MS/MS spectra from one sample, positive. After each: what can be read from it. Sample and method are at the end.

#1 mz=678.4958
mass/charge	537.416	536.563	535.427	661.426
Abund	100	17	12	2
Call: Best ion formula, uncertain: C36H71NO8P+. What was isolated is the M+2 isotope of that ion. RT = 18.1 min

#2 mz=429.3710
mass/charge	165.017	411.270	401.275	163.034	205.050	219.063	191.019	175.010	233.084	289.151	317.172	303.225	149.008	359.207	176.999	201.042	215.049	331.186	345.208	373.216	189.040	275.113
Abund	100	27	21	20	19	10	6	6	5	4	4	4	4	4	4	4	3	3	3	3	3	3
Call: The ion is C29H49O2+. A better scan would help confirm this. Much of the strong signal is not assigned to this ion. RT = 18.8 min

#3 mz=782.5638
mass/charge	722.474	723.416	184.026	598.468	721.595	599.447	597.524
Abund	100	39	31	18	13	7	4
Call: Best ion formula, uncertain: C44H81NO8P+. A better scan would help confirm this. Much of the strong signal is not assigned to this ion. RT = 19.1 min

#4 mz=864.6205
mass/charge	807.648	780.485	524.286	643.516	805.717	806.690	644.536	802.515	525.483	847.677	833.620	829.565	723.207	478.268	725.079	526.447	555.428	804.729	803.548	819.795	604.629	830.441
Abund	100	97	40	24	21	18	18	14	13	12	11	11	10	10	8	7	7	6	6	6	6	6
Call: Best ion formula, uncertain: C46H90NO11S+. A better scan would help confirm this. RT = 17.3 min

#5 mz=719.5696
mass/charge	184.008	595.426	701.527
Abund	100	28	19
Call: Best ion formula, uncertain: C39H80N2O7P+. A better scan would help confirm this. RT = 17.5 min

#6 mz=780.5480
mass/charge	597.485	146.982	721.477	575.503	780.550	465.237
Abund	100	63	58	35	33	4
assignment	-	C2H5NaO4P+	C39H71NaO8P+ (C3H9N lost)	C37H67O4+	C42H80NNaO8P+ (precursor)	-
Call: Ion C42H80NNaO8P+, likely [M+Na]+ of C42H80NO8P; structure open. Class: Glycerophospholipids. RT = 18.9 min

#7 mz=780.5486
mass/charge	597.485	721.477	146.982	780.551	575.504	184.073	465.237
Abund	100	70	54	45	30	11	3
assignment	-	C39H71NaO8P+ (C3H9N lost)	C2H5NaO4P+	C42H80NNaO8P+ (precursor)	C37H67O4+	-	-
Call: Ion C42H80NNaO8P+, likely [M+Na]+ of C42H80NO8P; structure open. Class: Glycerophospholipids. RT = 19.2 min

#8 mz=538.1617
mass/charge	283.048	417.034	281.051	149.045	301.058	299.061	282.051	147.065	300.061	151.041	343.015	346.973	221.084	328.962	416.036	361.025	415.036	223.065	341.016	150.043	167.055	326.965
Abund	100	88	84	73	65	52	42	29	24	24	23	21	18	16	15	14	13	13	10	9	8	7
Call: Small ions: 149.045 C5H9O5+, 147.065 C6H11O4+. No confident formula. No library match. RT = 18.5 min

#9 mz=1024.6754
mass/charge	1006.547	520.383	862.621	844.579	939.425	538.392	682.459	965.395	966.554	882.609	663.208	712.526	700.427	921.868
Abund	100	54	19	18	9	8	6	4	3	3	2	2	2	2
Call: Best ion formula, uncertain: C52H98NO18+. A better scan would help confirm this. Much of the strong signal is not assigned to this ion. RT = 17.8 min

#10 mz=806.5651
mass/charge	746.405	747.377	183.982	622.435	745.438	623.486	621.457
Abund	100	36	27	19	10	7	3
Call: Best ion formula, uncertain: C46H81NO8P+. A better scan would help confirm this. Much of the strong signal is not assigned to this ion. RT = 17.6 min

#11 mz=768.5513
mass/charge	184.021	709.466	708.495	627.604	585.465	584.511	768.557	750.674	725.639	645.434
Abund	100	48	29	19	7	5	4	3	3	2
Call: Best ion formula, uncertain: C43H79NO8P+. A better scan would help confirm this. RT = 17.8 min

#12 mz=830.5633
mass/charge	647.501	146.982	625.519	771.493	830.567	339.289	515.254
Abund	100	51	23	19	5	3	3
assignment	-	C2H5NaO4P+	C41H69O4+	C43H73NaO8P+ (C3H9N lost)	C46H82NNaO8P+ (precursor)	-	-
Call: Ion C46H82NNaO8P+, likely [M+Na]+ of C46H82NO8P; structure open. RT = 18.8 min

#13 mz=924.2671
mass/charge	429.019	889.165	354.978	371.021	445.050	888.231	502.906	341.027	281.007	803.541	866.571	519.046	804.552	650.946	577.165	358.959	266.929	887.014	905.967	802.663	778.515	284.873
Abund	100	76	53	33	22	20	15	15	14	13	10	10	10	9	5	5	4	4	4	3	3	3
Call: Reads as siloxane background ion. A better scan would help confirm this. RT = 17.5 min

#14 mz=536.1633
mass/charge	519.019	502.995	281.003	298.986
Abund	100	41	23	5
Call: Reads as siloxane background ion. A better scan would help confirm this. RT = 18.6 min

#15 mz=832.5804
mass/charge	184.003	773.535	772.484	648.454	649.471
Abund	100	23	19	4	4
assignment	-	C45H76NO7P+•	-	-	-
Call: Best ion formula, uncertain: C48H83NO8P+. A better scan would help confirm this. RT = 18.7 min

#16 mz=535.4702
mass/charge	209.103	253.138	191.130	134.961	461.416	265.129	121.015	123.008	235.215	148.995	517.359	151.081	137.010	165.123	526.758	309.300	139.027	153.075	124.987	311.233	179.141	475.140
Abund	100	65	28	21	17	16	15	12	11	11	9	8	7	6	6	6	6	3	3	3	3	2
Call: The ion is C34H63O4+. A better scan would help confirm this. Much of the strong signal is not assigned to this ion. RT = 18.0 min

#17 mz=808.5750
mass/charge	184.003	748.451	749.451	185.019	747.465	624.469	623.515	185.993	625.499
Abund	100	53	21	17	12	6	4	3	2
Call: Best ion formula, uncertain: C46H81NO8P+. What was isolated is the M+2 isotope of that ion. RT = 17.7 min

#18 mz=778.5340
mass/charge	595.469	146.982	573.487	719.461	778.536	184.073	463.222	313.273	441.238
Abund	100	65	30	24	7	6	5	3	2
assignment	-	C2H5NaO4P+	C37H65O4+	C39H69NaO8P+ (C3H9N lost)	C42H78NNaO8P+ (precursor)	-	C23H37NaO6P+	-	-
Call: Best ion formula, uncertain: C42H78NNaO8P+. Class: Glycerophospholipids. RT = 17.9 min

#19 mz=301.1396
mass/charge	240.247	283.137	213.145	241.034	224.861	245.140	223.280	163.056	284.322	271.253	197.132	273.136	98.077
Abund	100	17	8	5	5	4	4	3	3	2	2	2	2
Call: The ion is C16H22NaO4+. This ion alone may not settle the call. RT = 17.4 min

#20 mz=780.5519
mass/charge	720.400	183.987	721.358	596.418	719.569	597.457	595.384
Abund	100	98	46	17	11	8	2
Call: Best ion formula, uncertain: C44H79NO8P+. Much of the strong signal is not assigned to this ion. RT = 17.7 min

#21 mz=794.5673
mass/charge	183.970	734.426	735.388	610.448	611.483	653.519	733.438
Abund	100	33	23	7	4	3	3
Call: Best ion formula, uncertain: C45H81NO8P+. A better scan would help confirm this. Much of the strong signal is not assigned to this ion. RT = 18.1 min

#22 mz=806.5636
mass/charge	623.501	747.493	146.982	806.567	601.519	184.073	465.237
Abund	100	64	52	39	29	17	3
assignment	-	C41H73NaO8P+ (C3H9N lost)	C2H5NaO4P+	C44H82NNaO8P+ (precursor)	C39H69O4+	-	-
Call: Probably PC 36:3, C44H82NO8P, as [M+Na]+. RT = 19.1 min

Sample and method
Instrument: LTQ Velos ETD
Study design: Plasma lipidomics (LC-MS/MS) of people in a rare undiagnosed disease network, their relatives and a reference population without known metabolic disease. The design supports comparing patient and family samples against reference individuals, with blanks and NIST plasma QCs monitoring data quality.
Run type: pooled QC
Method: LC-MS/MS lipidomics positive mode
Study: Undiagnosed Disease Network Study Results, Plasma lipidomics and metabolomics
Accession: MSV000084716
